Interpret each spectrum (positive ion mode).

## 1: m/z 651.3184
184.0748,5 = C12H10NO+; 307.0265,25; 341.0137,5; 352.9975,8; 353.0291,11; 356.0738,4; 489.0619,4; 519.2240,4; 560.2112,4; 563.2545,6 = C35H35N2O5+; 610.8710,5; 619.2917,100 = C37H39N4O5+; 620.2870,13; 622.8873,6
Assignment: Ion formula probably C38H43N4O6+. Eluted at 883 s.
Ranked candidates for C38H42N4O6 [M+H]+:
- 0.10 C=Cc1c2[nH]c(c1C)C=C1NC(=C3c4[nH]c(c(C)c4C(=O)C3C(=O)OC)C=c3[nH]c(c(C=O)c3CC)=C2)C(CCC(=O)OCCC)C1C
- 0.04 CCc1c(C)c2cc3[nH]c(cc4nc(c5c6nc(cc1[nH]2)C(C)=C6C1(C5)OCCO1)C(CCC(=O)OC)C4C)c(C)c3C=CC(=O)OC
- 0.86 something else

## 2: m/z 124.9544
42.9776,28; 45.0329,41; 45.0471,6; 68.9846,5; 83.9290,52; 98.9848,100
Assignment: Likely inorganic or metal-containing ion. Eluted at 883 s.

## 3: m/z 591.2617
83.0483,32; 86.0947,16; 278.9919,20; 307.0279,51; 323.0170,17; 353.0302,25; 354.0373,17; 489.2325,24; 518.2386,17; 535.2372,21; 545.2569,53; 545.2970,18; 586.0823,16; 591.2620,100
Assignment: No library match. Formula: undetermined. Losses from the precursor: CH2O2 to 545.2569. Eluted at 889 s.

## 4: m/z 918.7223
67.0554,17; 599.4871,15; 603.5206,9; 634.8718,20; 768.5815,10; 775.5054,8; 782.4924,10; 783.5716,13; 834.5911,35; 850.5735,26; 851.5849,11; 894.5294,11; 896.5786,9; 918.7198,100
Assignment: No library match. Formula: undetermined. Small ions: 67.0554 C5H7+. Eluted at 891 s.

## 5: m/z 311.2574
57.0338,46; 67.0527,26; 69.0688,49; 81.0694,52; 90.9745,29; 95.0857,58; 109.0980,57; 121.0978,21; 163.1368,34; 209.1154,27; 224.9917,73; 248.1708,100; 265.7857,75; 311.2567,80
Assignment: Ion formula probably C19H35O3+. Much of the strong signal is not assigned to this ion. Eluted at 891 s.

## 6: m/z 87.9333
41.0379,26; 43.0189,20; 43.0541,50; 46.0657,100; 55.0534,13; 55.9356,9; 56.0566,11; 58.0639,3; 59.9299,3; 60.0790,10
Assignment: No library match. Formula: undetermined. Eluted at 894 s.

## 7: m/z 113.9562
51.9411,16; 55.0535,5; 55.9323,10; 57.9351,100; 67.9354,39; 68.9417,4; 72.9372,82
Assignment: Likely inorganic or metal-containing ion. Eluted at 896 s.

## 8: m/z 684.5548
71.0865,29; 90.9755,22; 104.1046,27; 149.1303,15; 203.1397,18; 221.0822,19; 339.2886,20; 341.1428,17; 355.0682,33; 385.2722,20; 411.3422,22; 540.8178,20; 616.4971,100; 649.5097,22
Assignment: Ion formula probably C43H74NO5+. Eluted at 897 s.

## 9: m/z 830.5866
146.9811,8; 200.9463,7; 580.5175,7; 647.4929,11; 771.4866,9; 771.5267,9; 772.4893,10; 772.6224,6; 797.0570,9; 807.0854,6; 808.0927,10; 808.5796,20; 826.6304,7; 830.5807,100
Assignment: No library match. Formula: undetermined. Eluted at 902 s.

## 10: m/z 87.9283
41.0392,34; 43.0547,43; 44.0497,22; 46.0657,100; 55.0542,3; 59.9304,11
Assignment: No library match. Formula: undetermined. Eluted at 903 s.

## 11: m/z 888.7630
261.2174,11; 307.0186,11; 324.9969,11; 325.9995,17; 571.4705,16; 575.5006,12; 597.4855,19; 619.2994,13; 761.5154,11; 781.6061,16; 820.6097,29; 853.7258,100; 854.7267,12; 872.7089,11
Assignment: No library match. Formula: undetermined. Losses from the precursor: H2O + NH3 to 853.7258. Eluted at 903 s.

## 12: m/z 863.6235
146.9830,10 = C4H4O4P+; 184.0733,21 = C5H15NO4P+; 185.0755,17; 206.0534,12; 580.5391,9; 607.3500,12 = C32H52N2O7P+; 736.5221,10 = C42H75NO7P+; 781.6130,23; 782.6199,12; 795.6053,100 = C45H84N2O7P+; 796.5986,19; 808.6281,12; 810.5867,10; 817.5392,14
Assignment: Ion formula probably C49H88N2O8P+. This ion alone may not settle the call. Eluted at 904 s.

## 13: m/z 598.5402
89.0575,7; 109.1006,16 = C8H13+; 143.0856,10 = C11H11+; 225.2153,8; 255.2708,8; 299.2572,13 = C18H35O3+; 300.2600,8; 313.2681,7; 325.2709,20 = C20H37O3+; 339.2877,13 = C21H39O3+; 343.2865,7 = C20H39O4+; 495.3555,6; 563.5053,100 = C36H67O4+; 564.5197,8
Assignment: C36H72NO5+; most likely C36H68O5 as [M+NH4]+. No structure assigned. Eluted at 908 s.

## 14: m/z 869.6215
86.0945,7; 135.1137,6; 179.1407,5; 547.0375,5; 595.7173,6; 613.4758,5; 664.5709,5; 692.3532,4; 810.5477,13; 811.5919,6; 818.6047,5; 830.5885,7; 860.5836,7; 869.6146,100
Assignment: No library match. Formula: undetermined. Losses from the precursor: C3H9N to 810.5477. Eluted at 909 s.

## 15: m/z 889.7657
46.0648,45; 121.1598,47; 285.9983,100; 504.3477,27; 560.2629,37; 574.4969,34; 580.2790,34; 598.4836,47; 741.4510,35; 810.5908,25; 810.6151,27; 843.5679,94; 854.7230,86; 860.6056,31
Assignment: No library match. Formula: undetermined. Losses from the precursor: H2O + NH3 to 854.7230. Small ions: 46.0648 C2H8N+. Eluted at 913 s.

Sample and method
Source: Homo sapiens
Acquired on: 6545 Q-TOF LC/MS
This injection: method: reversed-phase LC; dose: 5 uL injection
Data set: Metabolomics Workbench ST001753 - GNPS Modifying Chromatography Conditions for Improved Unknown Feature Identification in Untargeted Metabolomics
Tags: GNPS
